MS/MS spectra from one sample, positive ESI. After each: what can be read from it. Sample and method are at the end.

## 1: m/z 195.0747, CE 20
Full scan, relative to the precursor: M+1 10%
41.038 100 C3H5+
42.034 162 C2H4N+
44.013 126 CH2NO+
53.002 216 C3HO+
59.049 111 C3H7O+
65.038 999 C5H5+
66.042 102
66.055 100
67.054 109 C5H7+
77.040 85
81.076 122
92.048 126 C6H6N+
93.032 107 C6H5O+
94.028 113 C5H4NO+
104.051 126
120.044 740 C7H6NO+
121.046 94
140.032 344 C6H6NO3+
149.107 87
150.090 105
152.068 102
169.070 102
Assignment: [M+H]+ of C9H10N2O3; best candidate, uncertain: 4-Aminohippuric acid, Nc1ccc(C(=O)NCC(=O)O)cc1. Class: Benzene and substituted derivatives. (p = 0.62). RT 359 s.
Candidates for C9H10N2O3 [M+H]+, with the chance of each: 62% 4-Aminohippuric acid, Nc1ccc(C(=O)NCC(=O)O)cc1 | 3% 4-pyridylacetylglycine, O=C(O)CNC(=O)Cc1ccncc1 | 35% other

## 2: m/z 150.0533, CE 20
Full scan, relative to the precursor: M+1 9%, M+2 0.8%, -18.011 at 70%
50.016 203 C4H2+•
51.023 999 C4H3+
52.028 354
54.037 291
55.018 822 C3H3O+
66.033 208 C4H4N+
107.058 203
112.040 140
122.083 255
132.045 281
Assignment: Tentative composition C8H8NO2+. (p = 0.65). RT 358 s.
Candidates for C8H7NO2 [M+H]+, with the chance of each: 8% 2H-[1,4]dioxepino[2,3-b]pyridine, C1=COc2ncccc2OC1 | 4% 2,5-dihydropyrano[3,2-b]pyridin-6-one, O=c1ccc2c([nH]1)C=CCO2 | 88% other

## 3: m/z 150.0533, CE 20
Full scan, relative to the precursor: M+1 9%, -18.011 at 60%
48.017 36
50.017 109
51.023 579 C4H3+
52.025 129
53.002 166 C3HO+
53.038 611 C4H5+
92.036 105
94.028 186 C5H4NO+
104.050 101
105.051 174
106.063 206
121.074 214
125.069 174
132.044 999 C8H6NO+
140.032 202
148.073 194
Assignment: Tentative composition C8H8NO2+. (p = 0.72). RT 358 s.

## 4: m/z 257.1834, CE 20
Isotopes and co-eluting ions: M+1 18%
42.034 253 C2H4N+
43.018 96 C2H3O+
44.049 65 C2H6N+
45.033 67 C2H5O+
53.038 67 C4H5+
54.033 92 C3H4N+
55.018 54 C3H3O+
55.054 84 C4H7+
58.065 527 C3H8N+
60.054 55
70.066 63
84.080 204 C5H10N+
116.107 69 C6H14NO+
129.050 57
193.070 258
211.180 506 C12H23N2O+
212.183 100
221.128 56
235.181 62
239.077 55
240.078 60
257.183 999 precursor
Assignment: Tentative composition C13H25N2O3+. (p = 0.76). RT 359 s.

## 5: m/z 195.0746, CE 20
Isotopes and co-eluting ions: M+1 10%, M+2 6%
40.026 65
41.038 115 C3H5+
43.020 50
43.054 51 C3H7+
45.033 61 C2H5O+
51.022 195 C4H3+
53.002 113 C3HO+
53.039 88
55.993 80
65.038 999 C5H5+
66.034 55 C4H4N+
76.017 72
79.058 70
92.048 51 C6H6N+
112.040 53
120.043 809 C7H6NO+
121.032 47
122.024 77
124.040 53
125.071 70
138.108 58
140.033 119 C6H6NO3+
Assignment: [M+H]+ of C9H10N2O3; best candidate, uncertain: 4-Aminohippuric acid, Nc1ccc(C(=O)NCC(=O)O)cc1. (p = 0.62). RT 359 s.
Candidates for C9H10N2O3 [M+H]+, with the chance of each: 62% 4-Aminohippuric acid, Nc1ccc(C(=O)NCC(=O)O)cc1 | 38% other

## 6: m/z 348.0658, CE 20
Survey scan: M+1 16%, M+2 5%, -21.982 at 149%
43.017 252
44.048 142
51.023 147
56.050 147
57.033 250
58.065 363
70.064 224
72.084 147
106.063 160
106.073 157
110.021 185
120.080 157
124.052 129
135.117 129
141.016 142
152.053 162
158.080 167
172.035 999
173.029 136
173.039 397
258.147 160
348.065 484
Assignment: Precursor loses C6H8O6 to 172.035. Small ions: 120.080 C8H10N+, 70.064 C4H8N+, 58.065 C3H8N+, 57.033 C3H5O+, 43.017 C2H3O+. Commonly read as 120.080 (phenylalanine immonium), 70.064 (proline immonium), though other structures fit. RT 358 s.

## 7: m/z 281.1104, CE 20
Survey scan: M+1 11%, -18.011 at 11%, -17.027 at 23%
41.038 248 C3H5+
44.049 195 C2H6N+
45.033 63 C2H5O+
53.038 158 C4H5+
55.053 92 C4H7+
56.050 230
59.048 63 C3H7O+
69.070 126 C5H9+
79.053 90 C6H7+
83.061 95 C4H7N2+
84.044 227 C4H6NO+
96.043 130 C5H6NO+
101.071 82 C4H9N2O+
107.049 419 C7H7O+
120.080 108 C8H10N+
126.021 81
129.064 180
130.049 999 C5H8NO3+
131.051 83
136.074 103 C8H10NO+
147.076 63 C5H11N2O3+
152.069 145 C8H10NO2+
Assignment: Likely formula C13H16N2O5 ([M+H]+, ion C13H17N2O5+). Class: Carboxylic acids and derivatives. (p = 0.84). RT 358 s.
Candidates for C13H16N2O5 [M+H]+, with the chance of each: 8% 3-hydroxyphenylacetoylglutamine, NC(=O)CCC(NC(=O)Cc1cccc(O)c1)C(=O)O | 3% NC(=O)CCC(NC(=O)Cc1ccc(O)cc1)C(=O)O (in silico) | 89% other

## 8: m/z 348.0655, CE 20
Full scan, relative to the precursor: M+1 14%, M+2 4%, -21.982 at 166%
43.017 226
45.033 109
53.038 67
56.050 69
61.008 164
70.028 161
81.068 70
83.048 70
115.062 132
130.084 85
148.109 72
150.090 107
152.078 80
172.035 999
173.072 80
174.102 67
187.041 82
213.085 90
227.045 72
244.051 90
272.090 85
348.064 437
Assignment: Precursor loses C6H8O6 to 172.035. Small ions: 83.048 C5H7O+, 70.028 C3H4NO+, 53.038 C4H5+, 45.033 C2H5O+, 43.017 C2H3O+. RT 358 s.

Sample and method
Organism or sample type: Homo sapiens
MS platform: Bruker TIMS tof MS
Run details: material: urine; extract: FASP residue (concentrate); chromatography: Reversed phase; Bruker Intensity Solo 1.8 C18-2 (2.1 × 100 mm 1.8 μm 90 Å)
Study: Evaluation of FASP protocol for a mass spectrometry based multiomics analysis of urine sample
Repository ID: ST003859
